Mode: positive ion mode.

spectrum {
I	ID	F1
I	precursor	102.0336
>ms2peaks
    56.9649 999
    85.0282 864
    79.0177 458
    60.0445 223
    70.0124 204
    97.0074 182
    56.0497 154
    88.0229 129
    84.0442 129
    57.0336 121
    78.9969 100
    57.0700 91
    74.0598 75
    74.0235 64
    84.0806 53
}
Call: Not annotated. Eluted at 411 s.

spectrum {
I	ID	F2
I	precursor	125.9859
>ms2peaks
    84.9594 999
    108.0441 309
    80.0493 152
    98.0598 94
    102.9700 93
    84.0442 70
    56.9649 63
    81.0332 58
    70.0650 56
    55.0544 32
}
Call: Probably not a sample metabolite as such: calcium adduct ion, CaC3H4NO2+. Eluted at 419 s.

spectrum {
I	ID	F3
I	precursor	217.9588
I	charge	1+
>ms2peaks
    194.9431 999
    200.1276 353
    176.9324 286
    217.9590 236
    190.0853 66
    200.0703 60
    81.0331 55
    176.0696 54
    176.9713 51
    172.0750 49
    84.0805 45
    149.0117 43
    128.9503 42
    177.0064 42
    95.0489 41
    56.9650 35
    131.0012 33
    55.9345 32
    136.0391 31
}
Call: Probably not a sample metabolite as such: salt cluster ion, C4H7NO3NaK2+. Eluted at 415 s.

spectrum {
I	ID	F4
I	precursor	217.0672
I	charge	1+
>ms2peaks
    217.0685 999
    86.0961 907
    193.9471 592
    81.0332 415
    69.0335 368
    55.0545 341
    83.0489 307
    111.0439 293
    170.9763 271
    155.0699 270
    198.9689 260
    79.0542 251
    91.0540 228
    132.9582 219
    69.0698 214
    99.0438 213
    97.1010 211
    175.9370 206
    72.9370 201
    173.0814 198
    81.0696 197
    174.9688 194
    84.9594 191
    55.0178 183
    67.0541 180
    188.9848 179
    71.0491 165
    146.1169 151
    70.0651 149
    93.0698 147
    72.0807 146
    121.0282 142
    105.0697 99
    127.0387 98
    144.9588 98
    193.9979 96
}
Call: Small ions: 105.0697 C8H9+, 93.0698 C7H9+, 91.0540 C7H7+, 81.0332 C5H5O+, 79.0542 C6H7+, 71.0491 C4H7O+, 67.0541 C5H7+, 55.0545 C4H7+, 55.0178 C3H3O+. Often a marker: 91.0540 (benzyl or tropylium); isomers are possible. Eluted at 417 s.

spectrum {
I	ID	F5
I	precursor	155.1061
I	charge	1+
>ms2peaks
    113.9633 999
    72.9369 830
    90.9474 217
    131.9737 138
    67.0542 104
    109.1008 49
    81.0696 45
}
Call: Likely formula C9H14O2 ([M+H]+, ion C9H15O2+). Some main peaks are unassigned, so the spectrum may be mixed. Eluted at 416 s.

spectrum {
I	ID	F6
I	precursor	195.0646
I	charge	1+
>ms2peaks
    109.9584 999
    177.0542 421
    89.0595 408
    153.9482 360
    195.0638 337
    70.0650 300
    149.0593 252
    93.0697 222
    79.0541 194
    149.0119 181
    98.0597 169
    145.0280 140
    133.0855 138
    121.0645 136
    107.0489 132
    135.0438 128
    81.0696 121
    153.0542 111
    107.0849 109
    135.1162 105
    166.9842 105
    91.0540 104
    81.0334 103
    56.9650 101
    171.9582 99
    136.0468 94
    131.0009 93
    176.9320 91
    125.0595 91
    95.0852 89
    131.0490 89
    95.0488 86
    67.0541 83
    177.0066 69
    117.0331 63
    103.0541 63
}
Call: Neutral losses: H2O to 177.0542, CH2O2 to 149.0593, C2H4O2 to 135.0438, C2H2O3 to 121.0645. Small ions: 153.0542 C8H9O3+, 133.0855 C6H13O3+, 125.0595 C7H9O2+, 121.0645 C8H9O+, 107.0849 C8H11+, 107.0489 C7H7O+, 103.0541 C8H7+, 95.0488 C6H7O+, 93.0697 C7H9+, 91.0540 C7H7+, 89.0595 C4H9O2+, 81.0696 C6H9+, 81.0334 C5H5O+, 79.0541 C6H7+, 67.0541 C5H7+. Often a marker: 89.0595 (polyethylene glycol unit); isomers are possible. Eluted at 421 s.

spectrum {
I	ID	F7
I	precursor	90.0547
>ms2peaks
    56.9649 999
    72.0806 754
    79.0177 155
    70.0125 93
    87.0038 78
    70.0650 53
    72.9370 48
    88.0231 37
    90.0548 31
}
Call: Ion formula C3H8NO2+; adduct and structure open. Some main peaks are unassigned, so the spectrum may be mixed. Eluted at 414 s.

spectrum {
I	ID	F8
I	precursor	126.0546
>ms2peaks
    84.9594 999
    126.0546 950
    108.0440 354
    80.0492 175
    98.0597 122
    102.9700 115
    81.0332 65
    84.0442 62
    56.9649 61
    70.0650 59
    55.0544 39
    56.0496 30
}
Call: Likely formula C6H7NO2 ([M+H]+, ion C6H8NO2+). Eluted at 420 s.

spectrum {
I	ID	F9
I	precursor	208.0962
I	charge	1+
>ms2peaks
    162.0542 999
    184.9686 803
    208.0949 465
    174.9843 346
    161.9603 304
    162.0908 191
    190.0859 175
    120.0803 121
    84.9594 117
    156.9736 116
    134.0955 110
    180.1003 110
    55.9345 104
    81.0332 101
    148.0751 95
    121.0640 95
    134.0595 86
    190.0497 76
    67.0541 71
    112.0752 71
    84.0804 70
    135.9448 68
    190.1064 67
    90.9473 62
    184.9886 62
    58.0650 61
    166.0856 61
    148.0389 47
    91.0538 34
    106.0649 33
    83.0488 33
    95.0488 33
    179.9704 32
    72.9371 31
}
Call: Ion formula probably C11H14NO3+. Eluted at 420 s.

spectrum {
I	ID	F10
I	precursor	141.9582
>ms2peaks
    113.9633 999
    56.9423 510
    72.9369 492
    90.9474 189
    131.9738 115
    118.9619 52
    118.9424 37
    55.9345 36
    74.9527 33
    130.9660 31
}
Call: Reads as inorganic or metal-containing ion. Eluted at 417 s.

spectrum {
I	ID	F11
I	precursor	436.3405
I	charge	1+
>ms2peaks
    149.0229 999 = C8H5O3+
    71.0854 146 = C5H11+
    167.0333 143 = C8H7O4+
    57.0700 108 = C4H9+
}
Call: Likely formula C26H42O4 ([M+NH4]+, ion C26H46NO4+). Class: Benzene and substituted derivatives. Eluted at 417 s.
Possible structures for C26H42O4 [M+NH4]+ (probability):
  Dinonyl phthalate, CCCCCCCCCOC(=O)c1ccccc1C(=O)OCCCCCCCCC: 0.11
  Octyl decyl phthalate, CCCCCCCCCCOC(=O)c1ccccc1C(=O)OCCCCCCCC: 0.05
  1-O-heptyl 2-O-undecyl benzene-1,2-dicarboxylate, CCCCCCCCCCCOC(=O)c1ccccc1C(=O)OCCCCCCC: 0.04
  bis(2-ethylheptyl) benzene-1,2-dicarboxylate, CCCCCC(CC)COC(=O)c1ccccc1C(=O)OCC(CC)CCCCC: 0.03
  none of these: 0.77

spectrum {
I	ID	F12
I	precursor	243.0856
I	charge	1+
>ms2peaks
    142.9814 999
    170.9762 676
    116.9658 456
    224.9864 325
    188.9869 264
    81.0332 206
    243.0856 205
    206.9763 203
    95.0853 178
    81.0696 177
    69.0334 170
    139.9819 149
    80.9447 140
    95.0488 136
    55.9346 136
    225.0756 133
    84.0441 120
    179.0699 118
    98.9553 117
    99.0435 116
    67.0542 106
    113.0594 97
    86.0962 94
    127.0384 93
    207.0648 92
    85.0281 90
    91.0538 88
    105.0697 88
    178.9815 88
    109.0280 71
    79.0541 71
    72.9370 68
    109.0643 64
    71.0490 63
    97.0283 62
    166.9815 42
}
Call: Ion formula C11H15O6+; adduct and structure open. This ion alone may not settle the call. Some main peaks are unassigned, so the spectrum may be mixed. Eluted at 414 s.

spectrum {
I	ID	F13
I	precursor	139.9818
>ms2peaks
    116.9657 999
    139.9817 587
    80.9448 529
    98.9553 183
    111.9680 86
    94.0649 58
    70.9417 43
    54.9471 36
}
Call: Reads as inorganic or metal-containing ion. Eluted at 417 s.

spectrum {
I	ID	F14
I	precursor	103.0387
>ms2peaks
    103.0387 999 = C4H7O3+ precursor
    85.0282 953 = C4H5O2+ (H2O lost)
    57.0336 399 = C3H5O+ (CH2O2 lost)
    56.9650 66
    60.0445 58
    86.0314 57
    84.9594 41
}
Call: Ion formula probably C4H7O3+. Eluted at 411 s.

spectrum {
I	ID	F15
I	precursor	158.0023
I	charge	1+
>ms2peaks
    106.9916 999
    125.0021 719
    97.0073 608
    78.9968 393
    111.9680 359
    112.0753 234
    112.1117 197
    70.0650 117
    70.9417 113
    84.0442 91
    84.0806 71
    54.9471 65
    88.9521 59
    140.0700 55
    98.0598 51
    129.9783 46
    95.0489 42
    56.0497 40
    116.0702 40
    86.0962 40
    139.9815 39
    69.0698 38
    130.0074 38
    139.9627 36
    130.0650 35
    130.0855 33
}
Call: Unassigned. Eluted at 415 s.

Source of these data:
Organism or sample type: Mus musculus
Acquired on: Q Exactive
Material: stomach tissue
Method: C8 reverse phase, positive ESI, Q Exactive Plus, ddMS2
Title: Mice GIMap Stomach Positive
